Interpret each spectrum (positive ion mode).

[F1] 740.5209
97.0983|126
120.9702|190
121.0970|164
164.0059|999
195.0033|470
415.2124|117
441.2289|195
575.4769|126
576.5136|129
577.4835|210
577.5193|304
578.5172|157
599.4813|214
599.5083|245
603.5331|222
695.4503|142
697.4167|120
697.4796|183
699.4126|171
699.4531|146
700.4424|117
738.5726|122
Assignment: Tentative composition C39H76NNaO8P+. Retention 674 s.
Assigned peaks: 195.0033 C3H9NaO6P+; 578.5172 C36H68NO4+ (C3H8NaO4P lost); 599.5083 C34H73NaO4P+ (C5H3NO4 lost); 603.5331 C37H72NaO4+ (C2H4NO4P lost); 697.4796 C37H71NaO8P+ (C2H5N lost)

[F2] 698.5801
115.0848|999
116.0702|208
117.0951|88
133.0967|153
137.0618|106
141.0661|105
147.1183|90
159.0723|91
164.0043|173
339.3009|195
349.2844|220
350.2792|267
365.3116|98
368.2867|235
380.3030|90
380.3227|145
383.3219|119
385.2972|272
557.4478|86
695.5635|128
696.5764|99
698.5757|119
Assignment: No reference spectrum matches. No confident formula. Fragments with one fitting formula: 116.0702 C5H10NO2+. Retention 677 s.

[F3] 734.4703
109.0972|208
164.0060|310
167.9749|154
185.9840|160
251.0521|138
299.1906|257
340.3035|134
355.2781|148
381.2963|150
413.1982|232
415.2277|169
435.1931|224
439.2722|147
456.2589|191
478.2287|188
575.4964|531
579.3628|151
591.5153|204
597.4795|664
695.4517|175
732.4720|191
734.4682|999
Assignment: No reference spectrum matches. No confident formula. Retention 678 s.

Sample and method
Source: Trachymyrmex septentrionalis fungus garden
Instrument: maXis
Method: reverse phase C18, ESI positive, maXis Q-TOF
Latitude and longitude as deposited: 34.92 N, 79.35 W
Extract: dichloromethane-methanol 2:1
Material: fungus garden
Project: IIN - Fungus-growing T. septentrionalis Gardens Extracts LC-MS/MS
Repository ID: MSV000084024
